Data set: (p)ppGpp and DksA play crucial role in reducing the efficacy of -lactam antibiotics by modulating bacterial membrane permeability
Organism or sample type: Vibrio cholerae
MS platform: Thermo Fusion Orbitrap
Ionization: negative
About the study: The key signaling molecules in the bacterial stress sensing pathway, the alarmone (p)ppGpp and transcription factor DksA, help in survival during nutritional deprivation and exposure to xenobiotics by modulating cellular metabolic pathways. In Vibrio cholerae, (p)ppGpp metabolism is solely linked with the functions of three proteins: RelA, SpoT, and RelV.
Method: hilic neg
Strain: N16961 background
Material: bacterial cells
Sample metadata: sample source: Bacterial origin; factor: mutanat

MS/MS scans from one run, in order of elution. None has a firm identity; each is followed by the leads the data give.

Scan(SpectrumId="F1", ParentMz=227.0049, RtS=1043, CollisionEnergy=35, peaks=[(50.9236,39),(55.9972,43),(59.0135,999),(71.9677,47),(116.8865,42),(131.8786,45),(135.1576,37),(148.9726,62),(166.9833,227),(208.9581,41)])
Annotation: Mass differences fit C2H4O2 to 166.9833. Tentative formulas, best first: C6H11O5S2- 0.39.

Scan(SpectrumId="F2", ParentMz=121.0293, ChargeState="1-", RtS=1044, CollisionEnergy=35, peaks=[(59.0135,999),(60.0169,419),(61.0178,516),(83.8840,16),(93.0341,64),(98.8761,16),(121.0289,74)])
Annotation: C7H5O2-; most likely C7H6O2 as [M-H]-. No structure assigned.

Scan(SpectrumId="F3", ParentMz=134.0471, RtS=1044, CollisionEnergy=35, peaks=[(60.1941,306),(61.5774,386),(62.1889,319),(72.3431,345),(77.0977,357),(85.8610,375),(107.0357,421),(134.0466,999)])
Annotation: Composition C5H4N5-; not identified further. A better scan would help confirm this. Much of the strong signal is not assigned to this ion.

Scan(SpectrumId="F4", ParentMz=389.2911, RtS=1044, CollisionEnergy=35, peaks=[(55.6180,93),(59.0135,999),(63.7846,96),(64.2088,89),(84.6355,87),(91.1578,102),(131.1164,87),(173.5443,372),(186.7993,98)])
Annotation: Composition C21H41O6-; not identified further.
Peak formulas, by exact mass: 59.0135: C2H3O2-

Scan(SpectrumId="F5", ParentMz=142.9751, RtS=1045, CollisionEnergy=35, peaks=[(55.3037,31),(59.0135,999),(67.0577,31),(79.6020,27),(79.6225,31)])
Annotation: Best ion formula, uncertain: C2H4ClO5-. This ion alone may not settle the call. The spectrum may be mixed.

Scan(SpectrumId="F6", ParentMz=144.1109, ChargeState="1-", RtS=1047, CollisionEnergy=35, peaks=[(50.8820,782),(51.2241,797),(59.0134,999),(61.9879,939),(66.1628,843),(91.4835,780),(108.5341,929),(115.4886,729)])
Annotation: Best ion formula, uncertain: C8H15O2-. The selected precursor is its M+1 isotope peak.

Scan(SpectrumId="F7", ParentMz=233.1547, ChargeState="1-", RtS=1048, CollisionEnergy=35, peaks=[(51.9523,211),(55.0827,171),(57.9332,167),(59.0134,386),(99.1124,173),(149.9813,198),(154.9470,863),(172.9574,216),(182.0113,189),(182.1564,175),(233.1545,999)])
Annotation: Best ion formula, uncertain: C15H21O2-. A better scan would help confirm this. Much of the strong signal is not assigned to this ion.

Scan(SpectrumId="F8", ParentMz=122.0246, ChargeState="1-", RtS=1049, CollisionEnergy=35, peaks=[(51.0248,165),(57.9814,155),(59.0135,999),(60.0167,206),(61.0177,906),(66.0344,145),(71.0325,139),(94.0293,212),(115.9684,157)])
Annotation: C6H4NO2-; most likely C6H5NO2 as [M-H]-. No structure assigned.

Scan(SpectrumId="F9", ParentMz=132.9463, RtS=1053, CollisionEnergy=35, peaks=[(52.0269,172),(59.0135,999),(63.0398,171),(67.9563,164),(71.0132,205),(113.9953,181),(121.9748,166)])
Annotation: Not annotated.

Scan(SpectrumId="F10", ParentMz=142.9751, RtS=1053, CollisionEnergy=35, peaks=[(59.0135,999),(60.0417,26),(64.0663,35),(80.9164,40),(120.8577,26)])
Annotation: Best ion formula, uncertain: C2H4ClO5-. This ion alone may not settle the call. The spectrum may be mixed.

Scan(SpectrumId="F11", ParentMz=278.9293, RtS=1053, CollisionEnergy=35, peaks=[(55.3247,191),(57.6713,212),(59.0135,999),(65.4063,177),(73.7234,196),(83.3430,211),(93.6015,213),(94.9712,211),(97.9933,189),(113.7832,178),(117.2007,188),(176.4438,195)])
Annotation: Probably not a sample metabolite as such: salt cluster ion, C4H6O8ClNaK-. A better scan would help confirm this.

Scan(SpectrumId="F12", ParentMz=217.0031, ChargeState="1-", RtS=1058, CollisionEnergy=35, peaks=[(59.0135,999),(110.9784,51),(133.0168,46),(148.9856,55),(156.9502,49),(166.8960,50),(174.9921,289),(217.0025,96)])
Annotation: Mass differences fit C2H2O to 174.9921. Tentative formulas, best first: C4H11O6P2- 0.18; C5H5N4O4S- 0.08.

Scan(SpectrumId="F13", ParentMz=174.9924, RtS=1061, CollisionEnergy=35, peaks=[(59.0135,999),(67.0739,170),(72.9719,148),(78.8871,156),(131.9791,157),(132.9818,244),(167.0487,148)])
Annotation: Mass differences fit C2H2O to 132.9818.

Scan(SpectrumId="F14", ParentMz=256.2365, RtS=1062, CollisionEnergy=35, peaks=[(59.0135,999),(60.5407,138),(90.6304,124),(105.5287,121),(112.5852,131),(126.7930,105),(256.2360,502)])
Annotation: C16H31O2-; most likely C16H32O2 as [M-H]-. No structure assigned. The selected precursor is its M+1 isotope peak.

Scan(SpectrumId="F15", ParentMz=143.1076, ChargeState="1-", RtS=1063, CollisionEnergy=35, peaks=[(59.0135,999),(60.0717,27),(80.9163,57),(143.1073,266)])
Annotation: C8H15O2-; most likely C8H16O2 as [M-H]-. No structure assigned.
Candidates for C8H16O2 [M-H]-, with the chance of each: Hexyl acetate, CCCCCCOC(C)=O 0.25 | not listed 0.75
Peak formulas, by exact mass: 143.1073: C8H15O2- (precursor) | 59.0135: C2H3O2- (loss of C6H12)

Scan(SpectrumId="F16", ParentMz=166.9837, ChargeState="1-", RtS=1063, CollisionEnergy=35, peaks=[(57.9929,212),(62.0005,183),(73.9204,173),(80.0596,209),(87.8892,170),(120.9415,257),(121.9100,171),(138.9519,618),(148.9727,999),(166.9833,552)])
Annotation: Mass differences fit H2O to 148.9727, C2H4 to 138.9519, C2H6O to 120.9415.

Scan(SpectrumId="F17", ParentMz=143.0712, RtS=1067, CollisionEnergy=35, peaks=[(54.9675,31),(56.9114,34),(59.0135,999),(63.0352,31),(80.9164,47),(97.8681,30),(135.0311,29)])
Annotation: C7H11O3-; most likely C7H12O3 as [M-H]-. No structure assigned. The spectrum may be mixed.
Peak formulas, by exact mass: 59.0135: C2H3O2- (loss of C5H8O)

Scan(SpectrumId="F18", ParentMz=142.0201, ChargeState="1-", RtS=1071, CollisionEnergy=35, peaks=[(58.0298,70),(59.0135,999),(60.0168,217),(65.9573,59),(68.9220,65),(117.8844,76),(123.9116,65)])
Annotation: Not annotated.

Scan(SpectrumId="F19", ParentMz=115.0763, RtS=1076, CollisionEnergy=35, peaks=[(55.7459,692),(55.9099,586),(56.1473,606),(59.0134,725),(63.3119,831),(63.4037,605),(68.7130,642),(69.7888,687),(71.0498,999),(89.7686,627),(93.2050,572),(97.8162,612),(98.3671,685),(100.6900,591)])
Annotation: Composition C6H11O2-; not identified further. Much of the strong signal is not assigned to this ion. The spectrum may be mixed.
